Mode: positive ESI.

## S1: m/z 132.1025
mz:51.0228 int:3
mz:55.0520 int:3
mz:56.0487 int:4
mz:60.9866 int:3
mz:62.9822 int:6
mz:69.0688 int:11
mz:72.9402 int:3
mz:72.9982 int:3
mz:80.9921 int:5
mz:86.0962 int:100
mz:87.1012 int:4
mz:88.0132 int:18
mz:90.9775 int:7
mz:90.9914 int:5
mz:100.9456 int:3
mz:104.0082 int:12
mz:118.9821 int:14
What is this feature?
Tentatively Leucine, CC(C)CC(N)C(=O)O or a related isomer (C6H13NO2, [M+H]+). Class: Carboxylic acids and derivatives. A better scan would help confirm this. Estimated probability 0.56. Retention 28.2 min.
Chance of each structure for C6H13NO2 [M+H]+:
  Leucine, CC(C)CC(N)C(=O)O (0.56)
  Isoleucine, CCC(C)C(N)C(=O)O (0.10)
  something else (0.34)
Peak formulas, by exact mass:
  m/z 86.0962 C5H12N+

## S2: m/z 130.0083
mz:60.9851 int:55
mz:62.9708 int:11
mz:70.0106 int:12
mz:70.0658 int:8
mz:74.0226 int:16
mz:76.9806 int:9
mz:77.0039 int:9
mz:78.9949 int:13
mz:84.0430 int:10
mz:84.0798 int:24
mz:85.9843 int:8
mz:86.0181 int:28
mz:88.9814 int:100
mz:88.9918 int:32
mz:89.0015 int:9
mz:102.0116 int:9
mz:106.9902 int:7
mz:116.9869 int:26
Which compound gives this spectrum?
Precursor loses CO2 to 86.0181. No formula scored well. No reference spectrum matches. Retention 28.9 min.

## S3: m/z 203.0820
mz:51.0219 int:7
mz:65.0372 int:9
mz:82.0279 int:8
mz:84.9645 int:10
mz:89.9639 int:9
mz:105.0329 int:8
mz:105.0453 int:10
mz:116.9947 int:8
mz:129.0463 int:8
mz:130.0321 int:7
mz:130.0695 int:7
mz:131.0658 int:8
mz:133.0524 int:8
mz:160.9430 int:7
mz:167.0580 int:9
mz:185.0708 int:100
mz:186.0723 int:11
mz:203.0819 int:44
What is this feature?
Tentatively Vasicinone, O=c1c2ccccc2nc2n1CCC2O (C11H10N2O2, [M+H]+). Class: Diazanaphthalenes. Estimated probability 0.61. Retention 28.2 min.
Chance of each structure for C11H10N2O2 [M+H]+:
  Vasicinone, O=c1c2ccccc2nc2n1CCC2O (0.61)
  something else (0.39)
Peak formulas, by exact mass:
  m/z 203.0819 C11H11N2O2+ (precursor)
  m/z 185.0708 C11H9N2O+
  m/z 105.0453 C6H5N2+
  m/z 105.0329 C7H5O+
  m/z 82.0279 C4H4NO+

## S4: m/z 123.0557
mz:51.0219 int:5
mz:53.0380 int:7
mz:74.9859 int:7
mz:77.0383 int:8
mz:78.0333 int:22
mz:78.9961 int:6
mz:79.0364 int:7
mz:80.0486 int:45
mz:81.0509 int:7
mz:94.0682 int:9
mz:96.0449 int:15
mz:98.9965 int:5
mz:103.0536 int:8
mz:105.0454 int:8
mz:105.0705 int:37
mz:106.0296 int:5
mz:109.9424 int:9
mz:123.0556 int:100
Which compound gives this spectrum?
Composition C6H7N2O+; not identified further. A better scan would help confirm this. Retention 29.0 min.

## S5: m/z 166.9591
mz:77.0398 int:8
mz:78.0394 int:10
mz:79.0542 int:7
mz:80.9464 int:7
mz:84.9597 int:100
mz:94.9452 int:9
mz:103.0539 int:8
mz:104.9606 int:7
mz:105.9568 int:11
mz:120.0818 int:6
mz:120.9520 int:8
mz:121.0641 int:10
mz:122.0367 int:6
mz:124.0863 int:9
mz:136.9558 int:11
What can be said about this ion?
Reads as inorganic or metal-containing ion. Estimated probability 0.80. Retention 28.6 min.

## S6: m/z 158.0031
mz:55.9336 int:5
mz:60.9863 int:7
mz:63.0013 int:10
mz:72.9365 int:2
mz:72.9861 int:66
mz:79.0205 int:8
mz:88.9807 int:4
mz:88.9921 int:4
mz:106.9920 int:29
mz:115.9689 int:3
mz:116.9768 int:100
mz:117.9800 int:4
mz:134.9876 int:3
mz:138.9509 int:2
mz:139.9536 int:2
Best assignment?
Reads as inorganic or metal-containing ion. Estimated probability 0.80. Retention 29.2 min.

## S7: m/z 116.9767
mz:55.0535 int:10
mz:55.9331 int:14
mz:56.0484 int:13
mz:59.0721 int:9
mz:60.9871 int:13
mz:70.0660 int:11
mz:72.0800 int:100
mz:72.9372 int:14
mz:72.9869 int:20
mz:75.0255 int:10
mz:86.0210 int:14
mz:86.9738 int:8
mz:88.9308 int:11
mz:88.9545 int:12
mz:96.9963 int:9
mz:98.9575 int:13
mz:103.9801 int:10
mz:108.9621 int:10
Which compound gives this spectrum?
Reads as inorganic or metal-containing ion. A better scan would help confirm this. Estimated probability 0.78. Retention 28.3 min.

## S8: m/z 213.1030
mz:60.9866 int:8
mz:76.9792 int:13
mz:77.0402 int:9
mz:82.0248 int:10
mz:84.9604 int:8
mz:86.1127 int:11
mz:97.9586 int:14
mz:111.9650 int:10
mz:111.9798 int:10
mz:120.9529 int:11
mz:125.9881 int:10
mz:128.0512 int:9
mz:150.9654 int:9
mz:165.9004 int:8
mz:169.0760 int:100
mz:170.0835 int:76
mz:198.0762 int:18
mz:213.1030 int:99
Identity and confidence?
C13H13N2O+; most likely C13H12N2O as [M+H]+. No structure assigned. Estimated probability 0.87. Retention 29.5 min.
Chance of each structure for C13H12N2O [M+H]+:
  Harmine, COc1ccc2c(c1)[nH]c1c(C)nccc12 (0.34)
  6-Methoxyharman, COc1ccc2[nH]c3c(C)nccc3c2c1 (0.09)
  7-methoxy-1-methyl-2H-pyrido[3,4-b]indole, COc1ccc2c3cc[nH]c(C)c-3nc2c1 (0.03)
  something else (0.54)
Peak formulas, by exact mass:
  m/z 213.1030 C13H13N2O+ (precursor)
  m/z 170.0835 C11H10N2+•
  m/z 169.0760 C11H9N2+

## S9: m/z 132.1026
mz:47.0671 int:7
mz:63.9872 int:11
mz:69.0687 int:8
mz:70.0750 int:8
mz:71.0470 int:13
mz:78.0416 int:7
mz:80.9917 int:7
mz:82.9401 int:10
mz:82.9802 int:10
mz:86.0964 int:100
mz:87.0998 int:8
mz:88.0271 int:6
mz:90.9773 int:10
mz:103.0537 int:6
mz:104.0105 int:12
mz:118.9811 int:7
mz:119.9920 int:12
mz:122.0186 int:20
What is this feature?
Tentatively Leucine, CC(C)CC(N)C(=O)O or a related isomer (C6H13NO2, [M+H]+). Class: Carboxylic acids and derivatives. A better scan would help confirm this. Estimated probability 0.55. Retention 28.8 min.
Chance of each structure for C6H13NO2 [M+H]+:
  Leucine, CC(C)CC(N)C(=O)O (0.55)
  Isoleucine, CCC(C)C(N)C(=O)O (0.10)
  something else (0.35)
Peak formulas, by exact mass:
  m/z 86.0964 C5H12N+

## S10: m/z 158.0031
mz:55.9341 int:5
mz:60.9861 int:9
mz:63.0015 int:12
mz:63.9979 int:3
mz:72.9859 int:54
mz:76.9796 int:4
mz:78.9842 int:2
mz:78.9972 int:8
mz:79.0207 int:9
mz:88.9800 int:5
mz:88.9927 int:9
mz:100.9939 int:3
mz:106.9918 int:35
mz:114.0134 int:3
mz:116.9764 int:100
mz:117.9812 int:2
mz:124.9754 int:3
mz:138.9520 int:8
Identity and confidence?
Reads as inorganic or metal-containing ion. Estimated probability 0.80. Retention 29.6 min.

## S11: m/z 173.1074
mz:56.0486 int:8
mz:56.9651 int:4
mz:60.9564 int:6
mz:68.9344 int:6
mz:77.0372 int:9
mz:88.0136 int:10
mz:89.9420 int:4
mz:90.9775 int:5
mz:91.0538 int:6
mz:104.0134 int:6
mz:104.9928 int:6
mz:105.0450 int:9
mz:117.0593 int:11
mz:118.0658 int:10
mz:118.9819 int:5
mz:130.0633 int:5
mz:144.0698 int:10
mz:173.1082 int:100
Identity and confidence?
Tentative composition C11H13N2+. Retention 29.1 min.

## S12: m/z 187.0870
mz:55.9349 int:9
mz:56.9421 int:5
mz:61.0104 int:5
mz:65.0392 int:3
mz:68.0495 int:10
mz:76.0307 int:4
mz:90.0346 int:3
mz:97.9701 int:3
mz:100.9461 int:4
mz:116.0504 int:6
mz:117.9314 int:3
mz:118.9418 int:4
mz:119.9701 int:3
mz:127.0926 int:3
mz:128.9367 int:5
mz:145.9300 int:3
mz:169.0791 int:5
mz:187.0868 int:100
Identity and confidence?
C11H11N2O+; most likely C11H10N2O as [M+H]+. No structure assigned. Retention 28.9 min.

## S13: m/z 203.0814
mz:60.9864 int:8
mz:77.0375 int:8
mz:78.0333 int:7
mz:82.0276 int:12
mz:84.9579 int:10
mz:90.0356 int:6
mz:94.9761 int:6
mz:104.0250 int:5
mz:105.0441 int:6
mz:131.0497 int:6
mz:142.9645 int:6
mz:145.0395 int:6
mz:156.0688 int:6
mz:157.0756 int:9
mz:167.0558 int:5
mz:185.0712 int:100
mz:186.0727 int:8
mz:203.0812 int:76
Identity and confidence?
Tentatively Vasicinone, O=c1c2ccccc2nc2n1CCC2O (C11H10N2O2, [M+H]+). Class: Diazanaphthalenes. Estimated probability 0.61. Retention 28.9 min.
Chance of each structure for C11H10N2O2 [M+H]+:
  Vasicinone, O=c1c2ccccc2nc2n1CCC2O (0.61)
  something else (0.39)
Peak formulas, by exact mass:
  m/z 203.0812 C11H11N2O2+ (precursor)
  m/z 185.0712 C11H9N2O+
  m/z 157.0756 C10H9N2+
  m/z 145.0395 C8H5N2O+
  m/z 131.0497 C9H7O+
  m/z 105.0441 C6H5N2+
  m/z 78.0333 C5H4N+

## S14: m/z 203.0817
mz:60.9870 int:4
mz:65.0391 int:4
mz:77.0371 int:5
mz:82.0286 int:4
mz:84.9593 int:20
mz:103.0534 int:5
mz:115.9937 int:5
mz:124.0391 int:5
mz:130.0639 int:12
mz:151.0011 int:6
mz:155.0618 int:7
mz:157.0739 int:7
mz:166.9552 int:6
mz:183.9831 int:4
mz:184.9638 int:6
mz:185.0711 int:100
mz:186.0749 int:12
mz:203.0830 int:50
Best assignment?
Tentatively Vasicinone, O=c1c2ccccc2nc2n1CCC2O (C11H10N2O2, [M+H]+). A better scan would help confirm this. Estimated probability 0.54. Retention 29.5 min.
Chance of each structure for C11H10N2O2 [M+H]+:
  Vasicinone, O=c1c2ccccc2nc2n1CCC2O (0.54)
  something else (0.46)
Peak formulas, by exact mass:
  m/z 203.0830 C11H11N2O2+ (precursor)
  m/z 185.0711 C11H9N2O+
  m/z 124.0391 C6H6NO2+
  m/z 103.0534 C8H7+
  m/z 82.0286 C4H4NO+

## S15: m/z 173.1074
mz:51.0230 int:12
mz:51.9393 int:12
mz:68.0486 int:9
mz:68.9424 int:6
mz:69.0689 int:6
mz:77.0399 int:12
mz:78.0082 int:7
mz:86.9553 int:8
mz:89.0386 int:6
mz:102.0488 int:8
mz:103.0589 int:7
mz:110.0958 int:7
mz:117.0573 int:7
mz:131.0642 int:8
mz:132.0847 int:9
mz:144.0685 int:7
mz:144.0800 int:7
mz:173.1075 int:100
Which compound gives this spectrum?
Tentative composition C11H13N2+. Retention 30.0 min.

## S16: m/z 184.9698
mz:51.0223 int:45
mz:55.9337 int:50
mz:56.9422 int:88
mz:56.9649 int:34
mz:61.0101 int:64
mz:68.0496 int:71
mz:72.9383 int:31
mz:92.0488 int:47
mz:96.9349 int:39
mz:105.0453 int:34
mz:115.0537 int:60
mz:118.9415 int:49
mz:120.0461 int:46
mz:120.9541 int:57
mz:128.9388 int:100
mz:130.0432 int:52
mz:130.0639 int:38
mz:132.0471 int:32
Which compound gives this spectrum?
Precursor loses CH2O2 + H2O to 120.9541. No formula scored well. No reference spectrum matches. Retention 29.4 min.

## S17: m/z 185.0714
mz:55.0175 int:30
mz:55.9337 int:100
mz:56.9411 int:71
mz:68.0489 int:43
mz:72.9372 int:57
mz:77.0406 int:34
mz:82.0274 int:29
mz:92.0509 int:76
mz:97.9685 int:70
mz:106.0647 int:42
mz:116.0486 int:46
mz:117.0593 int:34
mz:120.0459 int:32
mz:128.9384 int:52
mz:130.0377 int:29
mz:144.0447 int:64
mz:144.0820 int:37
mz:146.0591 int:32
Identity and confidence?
Composition C11H9N2O+; not identified further. This ion alone may not settle the call. Some main peaks are unassigned, so the spectrum may be mixed. Retention 29.3 min.

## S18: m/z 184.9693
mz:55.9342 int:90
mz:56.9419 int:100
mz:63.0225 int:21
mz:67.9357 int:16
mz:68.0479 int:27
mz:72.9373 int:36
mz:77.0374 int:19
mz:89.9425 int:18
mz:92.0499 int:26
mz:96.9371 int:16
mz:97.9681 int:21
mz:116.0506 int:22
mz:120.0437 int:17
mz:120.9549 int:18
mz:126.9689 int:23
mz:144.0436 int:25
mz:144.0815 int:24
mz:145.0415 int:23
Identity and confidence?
No formula scored well. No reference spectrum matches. Retention 28.4 min.

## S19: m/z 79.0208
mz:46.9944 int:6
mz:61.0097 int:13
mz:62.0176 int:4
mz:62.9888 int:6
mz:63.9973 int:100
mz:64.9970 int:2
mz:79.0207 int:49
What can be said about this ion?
Likely Dimethyl sulfoxide, C[S+](C)[O-] (C2H6OS, [M+H]+). Estimated probability 0.78. Retention 28.5 min.
Chance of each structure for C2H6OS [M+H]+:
  Dimethyl sulfoxide, C[S+](C)[O-] (0.78)
  something else (0.22)
Peak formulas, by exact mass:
  m/z 79.0207 C2H7OS+ (precursor)
  m/z 61.0097 C2H5S+
  m/z 46.9944 CH3S+

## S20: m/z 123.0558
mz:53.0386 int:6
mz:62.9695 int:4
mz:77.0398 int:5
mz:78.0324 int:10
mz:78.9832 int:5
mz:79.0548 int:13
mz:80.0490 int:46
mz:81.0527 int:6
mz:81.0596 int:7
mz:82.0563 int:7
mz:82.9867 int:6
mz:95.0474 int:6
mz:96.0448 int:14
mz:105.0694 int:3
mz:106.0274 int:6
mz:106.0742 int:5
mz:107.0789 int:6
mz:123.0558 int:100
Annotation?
C6H7N2O+; most likely C6H6N2O as [M+H]+. No structure assigned. Retention 29.6 min.

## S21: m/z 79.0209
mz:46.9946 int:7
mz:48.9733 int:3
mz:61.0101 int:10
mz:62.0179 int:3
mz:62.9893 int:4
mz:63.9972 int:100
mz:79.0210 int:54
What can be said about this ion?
Likely Dimethyl sulfoxide, C[S+](C)[O-] (C2H6OS, [M+H]+). Estimated probability 0.78. Retention 29.4 min.
Chance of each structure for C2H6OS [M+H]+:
  Dimethyl sulfoxide, C[S+](C)[O-] (0.78)
  something else (0.22)
Peak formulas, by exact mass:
  m/z 79.0210 C2H7OS+ (precursor)
  m/z 61.0101 C2H5S+
  m/z 46.9946 CH3S+

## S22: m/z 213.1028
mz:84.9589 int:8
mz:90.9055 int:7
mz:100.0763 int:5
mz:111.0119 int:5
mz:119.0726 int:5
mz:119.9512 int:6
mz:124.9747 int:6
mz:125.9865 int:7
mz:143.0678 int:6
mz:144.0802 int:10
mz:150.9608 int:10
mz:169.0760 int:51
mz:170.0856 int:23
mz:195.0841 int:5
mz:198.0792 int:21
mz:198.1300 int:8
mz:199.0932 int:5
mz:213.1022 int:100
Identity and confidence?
C13H13N2O+; most likely C13H12N2O as [M+H]+. No structure assigned. Retention 28.6 min.

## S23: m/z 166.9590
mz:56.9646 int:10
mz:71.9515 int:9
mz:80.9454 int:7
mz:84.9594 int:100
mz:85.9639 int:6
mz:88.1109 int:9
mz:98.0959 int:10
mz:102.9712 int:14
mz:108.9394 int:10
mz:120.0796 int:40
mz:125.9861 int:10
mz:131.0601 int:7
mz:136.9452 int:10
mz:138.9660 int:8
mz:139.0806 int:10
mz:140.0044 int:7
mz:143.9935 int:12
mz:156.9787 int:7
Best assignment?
Reads as inorganic or metal-containing ion. A better scan would help confirm this. Estimated probability 0.78. Retention 30.0 min.

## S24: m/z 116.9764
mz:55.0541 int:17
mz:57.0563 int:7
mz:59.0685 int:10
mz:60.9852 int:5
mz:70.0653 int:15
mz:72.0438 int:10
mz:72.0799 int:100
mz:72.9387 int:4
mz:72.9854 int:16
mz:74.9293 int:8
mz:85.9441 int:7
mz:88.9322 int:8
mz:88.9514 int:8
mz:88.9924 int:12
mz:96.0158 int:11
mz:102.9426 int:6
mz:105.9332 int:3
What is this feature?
No formula scored well. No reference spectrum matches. Retention 28.7 min.

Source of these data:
Species: Pseudomonas aeruginosa
Acquired on: timsTOF Pro
Strain: isolate CH2690
Time: grown to OD600 about 2
Method: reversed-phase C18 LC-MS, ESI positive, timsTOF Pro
Material: bacterial cell pellet
Extract: methanol
Medium: LB medium
Data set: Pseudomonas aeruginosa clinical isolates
Tags: Pseudomonas aeruginosa
